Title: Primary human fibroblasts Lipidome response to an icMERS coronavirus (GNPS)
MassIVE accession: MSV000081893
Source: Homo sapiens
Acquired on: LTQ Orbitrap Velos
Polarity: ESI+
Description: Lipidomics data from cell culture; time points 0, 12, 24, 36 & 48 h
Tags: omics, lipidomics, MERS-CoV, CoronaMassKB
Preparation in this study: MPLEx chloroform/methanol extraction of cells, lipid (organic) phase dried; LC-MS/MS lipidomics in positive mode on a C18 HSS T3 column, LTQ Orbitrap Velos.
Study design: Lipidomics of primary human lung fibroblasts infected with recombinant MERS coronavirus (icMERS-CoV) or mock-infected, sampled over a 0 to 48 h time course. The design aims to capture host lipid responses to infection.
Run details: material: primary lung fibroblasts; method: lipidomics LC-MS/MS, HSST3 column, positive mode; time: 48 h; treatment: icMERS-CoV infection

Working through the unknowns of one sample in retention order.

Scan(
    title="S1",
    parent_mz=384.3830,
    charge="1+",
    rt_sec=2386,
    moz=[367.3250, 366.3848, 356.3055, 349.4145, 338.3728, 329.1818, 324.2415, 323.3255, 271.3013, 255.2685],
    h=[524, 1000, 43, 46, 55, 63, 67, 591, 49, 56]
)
Best ion formula, uncertain: C24H50NO2+. Some main peaks are unassigned, so the spectrum may be mixed.

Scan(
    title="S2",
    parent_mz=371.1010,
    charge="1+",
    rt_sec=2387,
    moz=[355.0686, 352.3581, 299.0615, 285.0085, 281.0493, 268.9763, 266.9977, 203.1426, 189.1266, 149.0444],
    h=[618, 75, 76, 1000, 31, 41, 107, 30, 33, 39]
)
Reads as siloxane background ion. This scan alone may not settle the call. Estimated probability 0.93.

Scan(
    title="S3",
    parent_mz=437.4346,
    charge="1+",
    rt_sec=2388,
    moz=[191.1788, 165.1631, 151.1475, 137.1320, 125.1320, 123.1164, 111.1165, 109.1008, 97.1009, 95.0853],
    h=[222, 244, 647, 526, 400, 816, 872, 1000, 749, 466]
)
C29H57O2+; most likely C29H56O2 as [M+H]+. No structure assigned. Estimated probability 0.86.
Peak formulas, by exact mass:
m/z 95.0853 C7H11+
m/z 97.1009 C7H13+
m/z 109.1008 C8H13+
m/z 111.1165 C8H15+
m/z 123.1164 C9H15+
m/z 125.1320 C9H17+
m/z 137.1320 C10H17+
m/z 151.1475 C11H19+
m/z 165.1631 C12H21+
m/z 191.1788 C14H23+

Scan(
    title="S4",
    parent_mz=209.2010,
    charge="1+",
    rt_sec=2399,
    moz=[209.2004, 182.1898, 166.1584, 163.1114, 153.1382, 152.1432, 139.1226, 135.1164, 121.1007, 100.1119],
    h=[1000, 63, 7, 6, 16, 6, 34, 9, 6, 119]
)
C13H25N2+; most likely C13H24N2 as [M+H]+. No structure assigned. Estimated probability 0.81.
Peak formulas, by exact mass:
m/z 100.1119 C6H14N+
m/z 121.1007 C9H13+ (C4H12N2 lost)
m/z 135.1164 C10H15+ (C3H10N2 lost)
m/z 139.1226 C8H15N2+ (C5H10 lost)
m/z 152.1432 C10H18N+ (C3H7N lost)
m/z 153.1382 C9H17N2+ (C4H8 lost)
m/z 166.1584 C11H20N+ (C2H5N lost)
m/z 182.1898 C12H24N+ (HCN lost)
m/z 209.2004 C13H25N2+ precursor

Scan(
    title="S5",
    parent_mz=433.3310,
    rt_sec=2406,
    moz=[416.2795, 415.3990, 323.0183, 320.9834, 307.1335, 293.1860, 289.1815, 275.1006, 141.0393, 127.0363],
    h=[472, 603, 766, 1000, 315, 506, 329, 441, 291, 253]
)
Best ion formula, uncertain: C27H45O4+. Some main peaks are unassigned, so the spectrum may be mixed.

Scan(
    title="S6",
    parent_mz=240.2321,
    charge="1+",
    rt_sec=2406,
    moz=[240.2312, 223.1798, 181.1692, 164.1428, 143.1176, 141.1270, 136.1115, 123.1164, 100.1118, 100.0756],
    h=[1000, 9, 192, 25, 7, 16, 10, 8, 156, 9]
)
Best ion formula, uncertain: C15H30NO+.

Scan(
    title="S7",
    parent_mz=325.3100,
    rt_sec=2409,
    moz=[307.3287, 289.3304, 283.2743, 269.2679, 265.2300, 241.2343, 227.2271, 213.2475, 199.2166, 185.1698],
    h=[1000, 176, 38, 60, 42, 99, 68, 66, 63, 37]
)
Best ion formula, uncertain: C21H41O2+. This scan alone may not settle the call. Some main peaks are unassigned, so the spectrum may be mixed.

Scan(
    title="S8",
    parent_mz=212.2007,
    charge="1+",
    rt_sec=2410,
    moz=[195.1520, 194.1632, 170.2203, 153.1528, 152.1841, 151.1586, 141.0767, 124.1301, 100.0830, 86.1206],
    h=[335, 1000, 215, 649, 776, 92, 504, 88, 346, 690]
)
Best ion formula, uncertain: C13H26NO+. Some main peaks are unassigned, so the spectrum may be mixed.

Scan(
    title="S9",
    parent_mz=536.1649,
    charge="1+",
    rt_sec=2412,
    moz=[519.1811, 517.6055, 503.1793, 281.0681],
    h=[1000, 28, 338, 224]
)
Reads as siloxane background ion. This scan alone may not settle the call. Estimated probability 0.93.

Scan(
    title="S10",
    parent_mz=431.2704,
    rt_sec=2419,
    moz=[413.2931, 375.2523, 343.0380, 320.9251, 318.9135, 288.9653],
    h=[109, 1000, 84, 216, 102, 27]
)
Best ion formula, uncertain: C28H35N2O2+. This scan alone may not settle the call. Estimated probability 0.67.
Peak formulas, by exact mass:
m/z 375.2523 C26H33NO+•

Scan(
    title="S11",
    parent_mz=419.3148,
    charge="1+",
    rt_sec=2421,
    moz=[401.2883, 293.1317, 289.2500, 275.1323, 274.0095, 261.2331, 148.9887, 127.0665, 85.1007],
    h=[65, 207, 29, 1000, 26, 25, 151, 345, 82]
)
Composition C26H43O4+; not identified further. This scan alone may not settle the call. Some main peaks are unassigned, so the spectrum may be mixed.

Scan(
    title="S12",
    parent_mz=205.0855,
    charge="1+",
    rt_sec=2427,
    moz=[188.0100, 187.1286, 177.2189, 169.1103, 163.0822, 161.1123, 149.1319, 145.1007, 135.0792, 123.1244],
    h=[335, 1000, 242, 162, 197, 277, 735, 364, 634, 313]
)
Composition C12H13O3+; not identified further. This scan alone may not settle the call. Some main peaks are unassigned, so the spectrum may be mixed.

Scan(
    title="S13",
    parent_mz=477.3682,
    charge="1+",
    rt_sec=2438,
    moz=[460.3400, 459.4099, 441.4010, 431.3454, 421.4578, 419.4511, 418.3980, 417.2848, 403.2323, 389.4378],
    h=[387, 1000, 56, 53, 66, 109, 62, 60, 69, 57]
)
Best ion formula, uncertain: C28H49N2O4+.

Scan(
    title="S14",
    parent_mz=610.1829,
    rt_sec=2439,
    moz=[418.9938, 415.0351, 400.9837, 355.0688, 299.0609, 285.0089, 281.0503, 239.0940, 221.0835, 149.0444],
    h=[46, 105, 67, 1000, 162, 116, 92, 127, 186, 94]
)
Reads as siloxane background ion. Estimated probability 0.95.

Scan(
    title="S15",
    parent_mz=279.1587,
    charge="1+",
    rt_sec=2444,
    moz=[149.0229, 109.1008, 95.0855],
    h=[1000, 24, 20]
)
Tentatively Dibutyl phthalate, CCCCOC(=O)c1ccccc1C(=O)OCCCC or a related isomer (C16H22O4, [M+H]+). Likely class: Benzene and substituted derivatives. Estimated probability 0.52.
Candidates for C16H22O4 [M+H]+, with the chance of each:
Dibutyl phthalate, CCCCOC(=O)c1ccccc1C(=O)OCCCC, p=0.52
Diisobutyl phthalate, CC(C)COC(=O)c1ccccc1C(=O)OCC(C)C, p=0.07
MEHP, CCCCC(CC)COC(=O)c1ccccc1C(=O)O, p=0.05
none of these, p=0.36
Peak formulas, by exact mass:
m/z 149.0229 C8H5O3+

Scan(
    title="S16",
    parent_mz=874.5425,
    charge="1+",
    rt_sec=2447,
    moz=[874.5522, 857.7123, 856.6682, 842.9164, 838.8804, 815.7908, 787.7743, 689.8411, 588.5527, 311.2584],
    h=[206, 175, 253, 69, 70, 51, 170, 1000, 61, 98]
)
Best ion formula, uncertain: C45H81NO13P+. Some main peaks are unassigned, so the spectrum may be mixed.

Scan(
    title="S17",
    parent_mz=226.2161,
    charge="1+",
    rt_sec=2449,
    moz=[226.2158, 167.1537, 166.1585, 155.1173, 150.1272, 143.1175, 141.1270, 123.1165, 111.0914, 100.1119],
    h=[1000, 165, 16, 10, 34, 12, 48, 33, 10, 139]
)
Best ion formula, uncertain: C14H28NO+. This scan alone may not settle the call. Estimated probability 0.75.
Peak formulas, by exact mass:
m/z 100.1119 C6H14N+
m/z 123.1165 C9H15+
m/z 141.1270 C9H17O+ (C5H11N lost)
m/z 166.1585 C11H20N+ (C3H8O lost)
m/z 226.2158 C14H28NO+ precursor

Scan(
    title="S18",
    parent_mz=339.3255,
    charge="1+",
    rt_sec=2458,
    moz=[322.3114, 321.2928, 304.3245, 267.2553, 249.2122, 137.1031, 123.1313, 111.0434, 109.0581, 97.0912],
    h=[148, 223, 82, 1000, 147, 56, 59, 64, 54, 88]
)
Best ion formula, uncertain: C22H43O2+. Some main peaks are unassigned, so the spectrum may be mixed.

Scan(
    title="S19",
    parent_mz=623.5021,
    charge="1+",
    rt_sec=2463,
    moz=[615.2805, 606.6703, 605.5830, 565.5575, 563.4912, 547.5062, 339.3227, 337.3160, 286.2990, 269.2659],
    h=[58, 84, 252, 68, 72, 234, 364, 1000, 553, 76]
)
Best ion formula, uncertain: C41H67O4+. This scan alone may not settle the call. Some main peaks are unassigned, so the spectrum may be mixed.

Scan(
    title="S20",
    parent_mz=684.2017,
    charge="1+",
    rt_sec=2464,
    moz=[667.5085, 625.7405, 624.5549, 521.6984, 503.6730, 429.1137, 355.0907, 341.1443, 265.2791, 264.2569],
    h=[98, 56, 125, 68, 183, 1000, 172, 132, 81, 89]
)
Reads as siloxane background ion. This scan alone may not settle the call. Estimated probability 0.93.

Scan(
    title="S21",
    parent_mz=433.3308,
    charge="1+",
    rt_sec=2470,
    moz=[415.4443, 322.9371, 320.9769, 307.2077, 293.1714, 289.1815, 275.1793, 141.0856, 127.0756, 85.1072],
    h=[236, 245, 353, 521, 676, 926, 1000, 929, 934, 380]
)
Best ion formula, uncertain: C27H45O4+. Some main peaks are unassigned, so the spectrum may be mixed.

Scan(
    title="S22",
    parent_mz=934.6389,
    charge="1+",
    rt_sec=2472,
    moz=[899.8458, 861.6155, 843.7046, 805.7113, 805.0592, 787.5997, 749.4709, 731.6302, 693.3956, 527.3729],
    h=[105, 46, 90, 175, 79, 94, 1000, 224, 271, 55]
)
Best ion formula, uncertain: C56H88NO10+. This scan alone may not settle the call. Some main peaks are unassigned, so the spectrum may be mixed.

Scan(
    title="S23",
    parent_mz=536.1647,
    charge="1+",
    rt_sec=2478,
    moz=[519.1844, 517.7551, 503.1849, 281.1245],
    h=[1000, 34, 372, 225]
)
Reads as siloxane background ion. This scan alone may not settle the call. Estimated probability 0.93.

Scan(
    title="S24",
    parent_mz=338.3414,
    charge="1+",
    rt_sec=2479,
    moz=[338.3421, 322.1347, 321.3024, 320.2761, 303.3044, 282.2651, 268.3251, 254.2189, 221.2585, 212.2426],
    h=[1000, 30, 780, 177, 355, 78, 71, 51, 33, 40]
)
Best ion formula, uncertain: C22H44NO+.

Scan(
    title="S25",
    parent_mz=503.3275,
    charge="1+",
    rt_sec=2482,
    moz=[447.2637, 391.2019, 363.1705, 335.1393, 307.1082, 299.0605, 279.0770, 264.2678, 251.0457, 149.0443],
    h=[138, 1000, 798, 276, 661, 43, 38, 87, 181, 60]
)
Tentatively bis(2,4-ditert-butylphenyl) ethyl phosphate, CCOP(=O)(Oc1ccc(C(C)(C)C)cc1C(C)(C)C)Oc1ccc(C(C)(C)C)cc1C(C)(C)C or a related isomer (C30H47O4P, [M+H]+). Likely class: Organic phosphoric acids and derivatives. Estimated probability 0.51.
Candidates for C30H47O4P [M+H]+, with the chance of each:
bis(2,4-ditert-butylphenyl) ethyl phosphate, CCOP(=O)(Oc1ccc(C(C)(C)C)cc1C(C)(C)C)Oc1ccc(C(C)(C)C)cc1C(C)(C)C, p=0.47
none of these, p=0.53
Peak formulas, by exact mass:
m/z 251.0457 C12H12O4P+
m/z 307.1082 C16H20O4P+
m/z 335.1393 C18H24O4P+
m/z 363.1705 C20H28O4P+
m/z 391.2019 C22H32O4P+
m/z 447.2637 C26H40O4P+ (C4H8 lost)

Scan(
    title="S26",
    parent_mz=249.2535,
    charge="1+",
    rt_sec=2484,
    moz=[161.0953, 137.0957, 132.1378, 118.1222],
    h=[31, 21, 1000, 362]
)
Fragments with one fitting formula: 132.1378 C7H18NO+, 118.1222 C6H16NO+.

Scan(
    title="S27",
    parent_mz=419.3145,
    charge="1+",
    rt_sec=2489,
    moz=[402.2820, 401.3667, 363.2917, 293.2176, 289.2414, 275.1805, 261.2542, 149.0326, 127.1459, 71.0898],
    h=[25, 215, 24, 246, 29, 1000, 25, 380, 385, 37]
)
Composition C26H43O4+; not identified further. This scan alone may not settle the call. Some main peaks are unassigned, so the spectrum may be mixed.

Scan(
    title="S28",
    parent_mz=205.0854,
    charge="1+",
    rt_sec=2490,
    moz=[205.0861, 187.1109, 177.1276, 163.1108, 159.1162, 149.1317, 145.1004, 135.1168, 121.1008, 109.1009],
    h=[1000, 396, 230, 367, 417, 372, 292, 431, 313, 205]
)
Composition C12H13O3+; not identified further. This scan alone may not settle the call.

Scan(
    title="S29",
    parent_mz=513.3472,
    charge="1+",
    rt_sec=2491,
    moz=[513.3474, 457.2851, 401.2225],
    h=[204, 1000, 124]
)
Best ion formula, uncertain: C32H50O3P+. Estimated probability 0.72.
Candidates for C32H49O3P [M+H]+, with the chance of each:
CC(C)COp1oc2c(C(C)(C)C)cc(C(C)(C)C)cc2c2cc(C(C)(C)C)cc(C(C)(C)C)c2o1, p=0.12
CCCCOp1oc2c(C(C)(C)C)cc(C(C)(C)C)cc2c2cc(C(C)(C)C)cc(C(C)(C)C)c2o1 (in silico), p=0.08
CC(C)COp1oc2c(CC(C)C)cc(CC(C)C)cc2c2cc(CC(C)C)cc(CC(C)C)c2o1, p=0.04
none of these, p=0.76
Peak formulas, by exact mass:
m/z 401.2225 C24H34O3P+
m/z 457.2851 C28H42O3P+ (C4H8 lost)
m/z 513.3474 C32H50O3P+ precursor

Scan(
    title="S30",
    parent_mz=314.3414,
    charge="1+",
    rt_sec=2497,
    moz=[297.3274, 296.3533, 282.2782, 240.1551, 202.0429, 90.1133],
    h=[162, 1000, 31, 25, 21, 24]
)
Best ion formula, uncertain: C20H44NO+.

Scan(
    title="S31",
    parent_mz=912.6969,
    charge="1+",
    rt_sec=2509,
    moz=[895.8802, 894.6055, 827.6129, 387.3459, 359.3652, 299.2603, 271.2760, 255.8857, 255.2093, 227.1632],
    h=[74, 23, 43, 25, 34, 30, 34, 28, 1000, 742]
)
C48H98NO14+; most likely C48H94O14 as [M+NH4]+. No structure assigned. This scan alone may not settle the call. Estimated probability 0.82.
Candidates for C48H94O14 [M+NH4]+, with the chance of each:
CCCCCCCCCCCCCC(=O)OCCOCCOCCOCCOCCOCCOCCOCCOCCOCCOCCOC(=O)CCCCCCCCCCC (in silico), p=0.19
none of these, p=0.81
Peak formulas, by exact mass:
m/z 227.1632 C13H23O3+
m/z 255.2093 C19H27+
m/z 827.6129 C43H87O14+ (C5H11N lost)

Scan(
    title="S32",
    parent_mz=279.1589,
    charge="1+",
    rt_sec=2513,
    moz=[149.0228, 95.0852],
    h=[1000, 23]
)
Tentatively Dibutyl phthalate, CCCCOC(=O)c1ccccc1C(=O)OCCCC or a related isomer (C16H22O4, [M+H]+). Likely class: Benzene and substituted derivatives. Estimated probability 0.52.
Candidates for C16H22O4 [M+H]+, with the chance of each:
Dibutyl phthalate, CCCCOC(=O)c1ccccc1C(=O)OCCCC, p=0.52
Diisobutyl phthalate, CC(C)COC(=O)c1ccccc1C(=O)OCC(C)C, p=0.07
MEHP, CCCCC(CC)COC(=O)c1ccccc1C(=O)O, p=0.05
none of these, p=0.36
Peak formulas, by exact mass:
m/z 149.0228 C8H5O3+

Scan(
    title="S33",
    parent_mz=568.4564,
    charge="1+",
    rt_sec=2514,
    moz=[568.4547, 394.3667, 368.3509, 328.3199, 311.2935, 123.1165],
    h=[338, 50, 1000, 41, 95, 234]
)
C33H62NO6+; most likely C33H61NO6 as [M+H]+. No structure assigned. Estimated probability 0.83.
Candidates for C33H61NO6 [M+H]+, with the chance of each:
CCCCCCCCCCCCCCCCCC(=O)OCCN1C(C)(C)CC(OC(=O)CCC(=O)O)CC1(C)C (in silico), p=0.21
none of these, p=0.79
Peak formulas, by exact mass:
m/z 123.1165 C9H15+
m/z 311.2935 C20H39O2+
m/z 328.3199 C20H42NO2+
m/z 368.3509 C23H46NO2+
m/z 394.3667 C25H48NO2+
m/z 568.4547 C33H62NO6+ precursor

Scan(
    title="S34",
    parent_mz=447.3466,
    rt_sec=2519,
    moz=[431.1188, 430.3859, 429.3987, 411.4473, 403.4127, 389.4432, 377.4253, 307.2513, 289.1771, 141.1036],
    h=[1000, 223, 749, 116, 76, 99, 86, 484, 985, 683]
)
Best ion formula, uncertain: C28H47O4+. Some main peaks are unassigned, so the spectrum may be mixed.
